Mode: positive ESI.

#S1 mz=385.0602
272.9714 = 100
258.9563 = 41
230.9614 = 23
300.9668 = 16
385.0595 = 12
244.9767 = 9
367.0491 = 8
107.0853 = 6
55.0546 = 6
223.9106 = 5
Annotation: Best ion formula, uncertain: C18H19Cl2O5+. It comes off at 5.1 min.
Assigned peaks: 55.0546: C4H7+; 107.0853: C8H11+; 230.9614: C9H5Cl2O3+; 244.9767: C10H7Cl2O3+; 258.9563: C10H5Cl2O4+; 272.9714: C11H7Cl2O4+; 300.9668: C12H7Cl2O5+ (loss of C6H12); 367.0491: C18H17Cl2O4+ (loss of H2O); 385.0595: C18H19Cl2O5+ precursor

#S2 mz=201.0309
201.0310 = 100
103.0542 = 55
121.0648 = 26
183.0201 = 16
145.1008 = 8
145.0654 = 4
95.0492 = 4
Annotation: Losses from the precursor: H2O to 183.0201, HPO3 to 121.0648, H3PO4 to 103.0542. Ranked ion formulas (unconfirmed): C8H10O4P+ 0.88. Top candidate: [M+H]+ of C8H9O4P. If C8H10O4P+: fragment formulas: 183.0201 C8H8O3P+, 121.0648 C8H9O+, 103.0542 C8H7+, 95.0492 C6H7O+. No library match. It comes off at 4.3 min.

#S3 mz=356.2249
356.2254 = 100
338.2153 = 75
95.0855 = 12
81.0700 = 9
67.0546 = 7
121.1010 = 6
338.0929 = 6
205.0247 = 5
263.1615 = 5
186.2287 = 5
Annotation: Best ion formula, uncertain: C19H34NO3S+. It comes off at 5.3 min.
Assigned peaks: 67.0546: C5H7+; 81.0700: C6H9+; 95.0855: C7H11+; 121.1010: C9H13+; 338.2153: C19H32NO2S+ (loss of H2O); 356.2254: C19H34NO3S+ precursor
Possible structures for C19H33NO3S [M+H]+ (probability): CCCCCCCCCCCC(=O)c1ccc(C(O)C(N)CO)s1 0.08; 2-(3-isothiocyanatopropyl)-4-oxopentadecanoic acid, CCCCCCCCCCCC(=O)CC(CCCN=C=S)C(=O)O 0.07; none of these 0.85

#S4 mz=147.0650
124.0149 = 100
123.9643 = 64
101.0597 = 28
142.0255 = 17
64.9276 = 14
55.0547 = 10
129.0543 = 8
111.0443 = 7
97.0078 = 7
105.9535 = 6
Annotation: The ion is C6H11O4+. This scan alone may not settle the call. Some main peaks are unassigned, so the spectrum may be mixed. It comes off at 6.0 min.

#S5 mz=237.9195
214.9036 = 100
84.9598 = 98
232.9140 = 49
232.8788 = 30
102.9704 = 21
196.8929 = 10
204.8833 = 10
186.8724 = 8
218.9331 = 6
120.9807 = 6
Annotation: Reads as inorganic or metal-containing ion. It comes off at 0.3 min.

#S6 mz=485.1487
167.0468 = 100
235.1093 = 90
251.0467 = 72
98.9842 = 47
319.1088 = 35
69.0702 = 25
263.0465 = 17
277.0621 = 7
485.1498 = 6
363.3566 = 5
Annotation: Best ion formula, uncertain: C22H31O8P2+. It comes off at 5.8 min.
Assigned peaks: 69.0702: C5H9+; 98.9842: H4O4P+; 167.0468: C5H12O4P+; 235.1093: C10H20O4P+; 251.0467: C12H12O4P+; 263.0465: C13H12O4P+; 277.0621: C14H14O4P+; 319.1088: C17H20O4P+; 485.1498: C22H31O8P2+ precursor
Possible structures for C22H30O8P2 [M+H]+ (probability): CC1(C)COP(=O)(OCC(C)(C)COP(=O)(Oc2ccccc2)Oc2ccccc2)OC1 (in silico) 0.19; none of these 0.81

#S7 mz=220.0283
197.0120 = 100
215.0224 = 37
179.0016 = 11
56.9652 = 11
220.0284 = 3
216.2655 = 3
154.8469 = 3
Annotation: Reads as metal adduct ion. It comes off at 2.9 min.

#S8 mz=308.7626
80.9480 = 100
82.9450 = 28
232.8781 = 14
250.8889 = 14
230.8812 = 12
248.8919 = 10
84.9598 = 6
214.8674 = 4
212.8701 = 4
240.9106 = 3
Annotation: Reads as inorganic or metal-containing ion. It comes off at 0.3 min.

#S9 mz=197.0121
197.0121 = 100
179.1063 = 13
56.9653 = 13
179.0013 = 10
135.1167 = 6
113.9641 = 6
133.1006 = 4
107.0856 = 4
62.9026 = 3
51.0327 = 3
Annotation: Losses from the precursor: H2O to 179.0013. No formula scored well. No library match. It comes off at 3.0 min.

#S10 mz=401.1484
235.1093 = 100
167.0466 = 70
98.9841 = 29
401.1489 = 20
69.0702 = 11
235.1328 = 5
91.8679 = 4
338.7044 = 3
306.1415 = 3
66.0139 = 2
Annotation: Tentatively CC1(C)COP(=O)(OCC(C)(C)COP2(=O)OCC(C)(C)CO2)OC1 or a related isomer (C15H30O8P2, [M+H]+). It comes off at 4.3 min.
Assigned peaks: 69.0702: C5H9+; 98.9841: H4O4P+; 167.0466: C5H12O4P+; 235.1093: C10H20O4P+; 235.1328: C14H19O3+; 401.1489: C15H31O8P2+ precursor
Possible structures for C15H30O8P2 [M+H]+ (probability): CC1(C)COP(=O)(OCC(C)(C)COP2(=O)OCC(C)(C)CO2)OC1 0.37; CC1(C)COP(=O)(OCCCCCOP2(=O)OCC(C)(C)CO2)OC1 (in silico) 0.05; none of these 0.58

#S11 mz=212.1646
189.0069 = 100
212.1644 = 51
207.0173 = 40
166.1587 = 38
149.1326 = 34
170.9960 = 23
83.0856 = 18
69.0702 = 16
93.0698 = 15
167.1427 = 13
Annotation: Best ion formula, uncertain: C12H22NO2+. It comes off at 4.0 min.

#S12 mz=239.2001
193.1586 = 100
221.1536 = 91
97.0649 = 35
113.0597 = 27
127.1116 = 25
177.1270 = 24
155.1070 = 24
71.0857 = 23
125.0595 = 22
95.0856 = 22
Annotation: Best ion formula, uncertain: C15H27O2+. It comes off at 3.7 min.
Assigned peaks: 71.0857: C5H11+; 95.0856: C7H11+; 97.0649: C6H9O+; 113.0597: C6H9O2+; 125.0595: C7H9O2+; 127.1116: C8H15O+; 155.1070: C9H15O2+ (loss of C6H12); 177.1270: C12H17O+ (loss of C3H10O); 193.1586: C13H21O+ (loss of C2H6O)

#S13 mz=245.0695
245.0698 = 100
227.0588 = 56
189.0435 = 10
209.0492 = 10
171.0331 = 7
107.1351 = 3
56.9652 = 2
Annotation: Reads as metal adduct ion. It comes off at 3.3 min.

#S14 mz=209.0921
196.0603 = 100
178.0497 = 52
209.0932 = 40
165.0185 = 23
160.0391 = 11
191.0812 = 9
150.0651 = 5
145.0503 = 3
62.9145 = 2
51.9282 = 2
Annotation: Likely formula C10H12N2O3 ([M+H]+, ion C10H13N2O3+). Some main peaks are unassigned, so the spectrum may be mixed. It comes off at 2.4 min.

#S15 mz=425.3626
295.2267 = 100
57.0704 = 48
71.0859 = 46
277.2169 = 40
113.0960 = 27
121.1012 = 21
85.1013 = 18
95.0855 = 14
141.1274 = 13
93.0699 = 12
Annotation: Likely formula C26H48O4 ([M+H]+, ion C26H49O4+). It comes off at 7.9 min.
Assigned peaks: 57.0704: C4H9+; 71.0859: C5H11+; 85.1013: C6H13+; 93.0699: C7H9+; 95.0855: C7H11+; 113.0960: C7H13O+; 121.1012: C9H13+; 141.1274: C9H17O+; 295.2267: C18H31O3+

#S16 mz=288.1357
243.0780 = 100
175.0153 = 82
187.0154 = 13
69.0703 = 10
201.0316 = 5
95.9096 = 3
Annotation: Losses from the precursor: C2H7N to 243.0780. Low-mass fragments fit 69.0703 C5H9+. Ranked ion formulas (unconfirmed): C13H23NO4P+ 0.13. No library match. It comes off at 4.3 min.

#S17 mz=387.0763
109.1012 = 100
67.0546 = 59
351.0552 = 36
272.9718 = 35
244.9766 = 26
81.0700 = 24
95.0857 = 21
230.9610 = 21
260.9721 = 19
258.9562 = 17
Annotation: Best ion formula, uncertain: C18H21Cl2O5+. It comes off at 4.7 min.
Assigned peaks: 67.0546: C5H7+; 81.0700: C6H9+; 95.0857: C7H11+; 109.1012: C8H13+; 230.9610: C9H5Cl2O3+; 244.9766: C10H7Cl2O3+; 258.9562: C10H5Cl2O4+; 260.9721: C10H7Cl2O4+; 272.9718: C11H7Cl2O4+; 351.0552: C18H17Cl2O3+ (loss of 2 H2O)

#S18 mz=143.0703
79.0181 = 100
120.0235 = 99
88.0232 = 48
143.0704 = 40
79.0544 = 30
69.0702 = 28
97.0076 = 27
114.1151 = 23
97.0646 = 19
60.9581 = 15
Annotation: Likely formula C7H10O3 ([M+H]+, ion C7H11O3+). Some main peaks are unassigned, so the spectrum may be mixed. It comes off at 4.7 min.

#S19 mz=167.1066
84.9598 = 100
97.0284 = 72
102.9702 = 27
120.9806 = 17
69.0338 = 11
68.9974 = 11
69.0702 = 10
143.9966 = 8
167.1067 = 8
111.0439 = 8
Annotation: The ion is C10H15O2+. Some main peaks are unassigned, so the spectrum may be mixed. It comes off at 6.6 min.

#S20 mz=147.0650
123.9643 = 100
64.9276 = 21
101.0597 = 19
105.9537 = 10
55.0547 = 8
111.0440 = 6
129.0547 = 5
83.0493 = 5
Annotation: The ion is C6H11O4+. Some main peaks are unassigned, so the spectrum may be mixed. It comes off at 9.1 min.

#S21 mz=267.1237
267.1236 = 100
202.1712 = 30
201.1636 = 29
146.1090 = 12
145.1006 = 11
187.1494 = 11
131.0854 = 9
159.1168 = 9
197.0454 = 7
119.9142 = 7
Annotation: Low-mass fragments fit 159.1168 C12H15+, 131.0854 C10H11+. Ranked ion formulas (unconfirmed): C15H23S2+ 0.17. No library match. It comes off at 4.2 min.

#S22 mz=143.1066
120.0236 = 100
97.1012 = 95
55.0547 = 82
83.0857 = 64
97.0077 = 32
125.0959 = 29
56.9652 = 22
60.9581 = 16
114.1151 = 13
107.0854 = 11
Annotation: Likely formula C8H14O2 ([M+H]+, ion C8H15O2+). It comes off at 3.3 min.
Assigned peaks: 55.0547: C4H7+ (loss of C4H8O2); 83.0857: C6H11+ (loss of C2H4O2); 97.1012: C7H13+ (loss of CH2O2); 107.0854: C8H11+ (loss of 2 H2O); 125.0959: C8H13O+ (loss of H2O)
Possible structures for C8H14O2 [M+H]+ (probability): CCCC1CCCC(=O)O1 0.31; Cyclohexylacetic acid, O=C(O)CC1CCCCC1 0.11; gamma-Octanolactone, CCCCC1CCC(=O)O1 0.05; 4,7-dimethyloxepan-2-one, CC1CCC(C)OC(=O)C1 0.05; none of these 0.48

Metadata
Source given for the study: environmental samples
Mass spectrometer: Q Exactive
Preparation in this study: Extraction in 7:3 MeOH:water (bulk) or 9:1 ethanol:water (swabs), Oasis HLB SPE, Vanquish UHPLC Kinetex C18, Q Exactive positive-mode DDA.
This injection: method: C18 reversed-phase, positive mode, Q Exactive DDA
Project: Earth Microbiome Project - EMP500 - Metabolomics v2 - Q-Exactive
